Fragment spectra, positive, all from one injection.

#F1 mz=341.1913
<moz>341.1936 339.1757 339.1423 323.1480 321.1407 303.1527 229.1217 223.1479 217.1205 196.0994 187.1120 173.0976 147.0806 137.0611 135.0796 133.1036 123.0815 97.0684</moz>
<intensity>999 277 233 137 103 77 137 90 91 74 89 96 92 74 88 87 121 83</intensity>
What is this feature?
Not annotated. RT 2.8 min.

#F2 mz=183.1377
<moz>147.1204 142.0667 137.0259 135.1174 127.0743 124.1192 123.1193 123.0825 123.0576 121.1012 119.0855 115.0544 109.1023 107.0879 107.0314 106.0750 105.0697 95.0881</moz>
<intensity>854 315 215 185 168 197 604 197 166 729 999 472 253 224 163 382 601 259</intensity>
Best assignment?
Composition C11H19O2+; not identified further. RT 2.8 min.

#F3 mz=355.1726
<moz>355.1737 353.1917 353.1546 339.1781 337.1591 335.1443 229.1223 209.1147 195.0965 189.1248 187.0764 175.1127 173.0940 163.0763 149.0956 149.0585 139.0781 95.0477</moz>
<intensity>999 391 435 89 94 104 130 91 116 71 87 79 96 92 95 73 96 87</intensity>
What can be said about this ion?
Mass differences fit C6H10O4 to 209.1147. RT 2.8 min.

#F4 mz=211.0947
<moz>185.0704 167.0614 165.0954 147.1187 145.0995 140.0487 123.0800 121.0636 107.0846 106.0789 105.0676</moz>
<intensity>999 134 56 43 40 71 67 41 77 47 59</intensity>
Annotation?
Best ion formula, uncertain: C9H16NaO4+. A better scan would help confirm this. Much of the strong signal is not assigned to this ion. RT 2.9 min.

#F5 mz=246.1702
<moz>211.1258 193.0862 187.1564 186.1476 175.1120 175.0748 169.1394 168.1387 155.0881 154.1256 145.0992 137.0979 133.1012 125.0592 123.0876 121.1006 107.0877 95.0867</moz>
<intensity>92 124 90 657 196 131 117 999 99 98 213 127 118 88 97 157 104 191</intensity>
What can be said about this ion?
Composition C12H24NO4+; not identified further. RT 2.9 min.

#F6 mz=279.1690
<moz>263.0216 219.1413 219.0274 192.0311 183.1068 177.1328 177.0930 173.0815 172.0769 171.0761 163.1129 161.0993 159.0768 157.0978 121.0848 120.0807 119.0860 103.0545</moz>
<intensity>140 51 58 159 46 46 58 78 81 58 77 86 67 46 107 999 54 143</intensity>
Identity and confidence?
[M+H]+ of C15H22N2O3; a weak lead is H-Phe-Leu-OH, CC(C)CC(NC(=O)C(N)Cc1ccccc1)C(=O)O or something close to it. Class: Carboxylic acids and derivatives. RT 2.9 min.
Peaks:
103.0545 C8H7+
119.0860 C9H11+
120.0807 C8H10N+
157.0978 C7H13N2O2+
159.0768 C6H11N2O3+
171.0761 C7H11N2O3+

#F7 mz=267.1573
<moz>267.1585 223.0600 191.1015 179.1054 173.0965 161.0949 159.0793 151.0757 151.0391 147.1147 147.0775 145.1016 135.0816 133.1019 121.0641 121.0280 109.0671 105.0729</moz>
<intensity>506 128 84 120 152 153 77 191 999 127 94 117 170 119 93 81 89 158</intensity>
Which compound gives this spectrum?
Best ion formula, uncertain: C15H23O4+. A better scan would help confirm this. RT 2.9 min.
Peaks:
121.0280 C7H5O2+
121.0641 C8H9O+
133.1019 C10H13+
145.1016 C11H13+
151.0391 C8H7O3+
151.0757 C9H11O2+
173.0965 C12H13O+ (loss of C3H10O3)
267.1585 C15H23O4+ precursor

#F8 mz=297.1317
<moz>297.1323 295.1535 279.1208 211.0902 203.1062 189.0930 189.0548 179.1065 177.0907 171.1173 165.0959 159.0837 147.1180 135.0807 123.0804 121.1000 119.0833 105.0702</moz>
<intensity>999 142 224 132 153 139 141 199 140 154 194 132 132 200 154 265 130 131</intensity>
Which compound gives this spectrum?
Composition C15H21O6+; not identified further. A better scan would help confirm this. RT 3.0 min.

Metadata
Source: Atta texana
Acquired on: maXis
Study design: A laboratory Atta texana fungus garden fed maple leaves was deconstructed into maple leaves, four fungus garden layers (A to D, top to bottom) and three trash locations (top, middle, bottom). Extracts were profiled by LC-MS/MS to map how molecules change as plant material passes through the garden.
Sample: extract: dichloromethane-methanol (2:1); setting: fungus garden layer D; material: fungus garden; method: C18 reversed phase LC, maXis Q-TOF, ESI positive
Title: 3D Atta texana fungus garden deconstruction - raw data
